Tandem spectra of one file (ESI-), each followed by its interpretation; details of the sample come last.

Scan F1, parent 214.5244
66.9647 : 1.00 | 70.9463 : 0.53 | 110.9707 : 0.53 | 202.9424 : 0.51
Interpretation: Likely inorganic or metal-containing ion. Estimated probability 0.65. tR 6.2 min. Collision energy 30.

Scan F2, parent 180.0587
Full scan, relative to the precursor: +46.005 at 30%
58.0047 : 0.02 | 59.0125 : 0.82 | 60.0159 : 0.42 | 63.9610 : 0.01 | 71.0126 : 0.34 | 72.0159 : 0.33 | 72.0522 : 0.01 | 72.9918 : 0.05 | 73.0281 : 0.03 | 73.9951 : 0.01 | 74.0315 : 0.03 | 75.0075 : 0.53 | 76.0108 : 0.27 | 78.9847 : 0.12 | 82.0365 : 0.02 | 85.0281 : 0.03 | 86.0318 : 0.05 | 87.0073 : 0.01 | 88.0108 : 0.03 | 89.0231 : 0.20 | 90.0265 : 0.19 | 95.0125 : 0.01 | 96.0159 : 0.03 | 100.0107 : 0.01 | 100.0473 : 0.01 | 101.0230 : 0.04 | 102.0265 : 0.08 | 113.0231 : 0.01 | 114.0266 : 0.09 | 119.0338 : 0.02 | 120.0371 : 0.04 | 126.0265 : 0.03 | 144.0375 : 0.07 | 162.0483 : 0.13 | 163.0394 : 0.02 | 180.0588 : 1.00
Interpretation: Not annotated. tR 7.7 min. Collision energy 30.

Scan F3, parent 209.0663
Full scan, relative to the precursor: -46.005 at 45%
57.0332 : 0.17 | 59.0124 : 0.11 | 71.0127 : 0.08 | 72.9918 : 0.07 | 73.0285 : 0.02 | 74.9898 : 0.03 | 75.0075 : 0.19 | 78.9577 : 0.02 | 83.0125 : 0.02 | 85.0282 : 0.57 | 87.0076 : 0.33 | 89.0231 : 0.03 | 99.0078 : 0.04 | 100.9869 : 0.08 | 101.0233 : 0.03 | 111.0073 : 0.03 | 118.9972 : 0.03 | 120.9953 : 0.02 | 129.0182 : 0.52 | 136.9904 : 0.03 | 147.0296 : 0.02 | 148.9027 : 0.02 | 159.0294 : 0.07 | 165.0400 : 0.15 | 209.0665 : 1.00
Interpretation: Low-mass fragments fit 101.0233 C4H5O3-, 89.0231 C3H5O3-, 87.0076 C3H3O3-, 85.0282 C4H5O2-, 75.0075 C2H3O3-, 72.9918 C2HO3-, 71.0127 C3H3O2-, 59.0124 C2H3O2-, 57.0332 C3H5O-. tR 9.5 min. Collision energy 30.

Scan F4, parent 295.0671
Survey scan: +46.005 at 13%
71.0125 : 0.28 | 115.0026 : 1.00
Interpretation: Likely formula C10H16O10 ([M-H]-, ion C10H15O10-). Estimated probability 0.98. tR 7.7 min. Collision energy 30.
Peak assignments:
  71.0125 = C3H3O2-
  115.0026 = C4H3O4-
Structure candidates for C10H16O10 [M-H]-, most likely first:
  14% O=C(O)C=CC(=O)OC(O)C(O)C(O)C(O)C(O)CO
  7% Malic acid-1-O-glucopyranoside, O=C(O)CC(OC1OC(CO)C(O)C(O)C1O)C(=O)O
  3% O=CC(OC(=O)C(O)CC(=O)O)C(O)C(O)C(O)CO
  76% not listed

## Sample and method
Organism: Arabidopsis thaliana
Mass spectrometer: Thermo Q Exactive HF hybrid Orbitrap
Material: plant tissue
Method: HILIC amide, negative mode
Dataset: Arabidopsis Nit1 knockout metabolomics
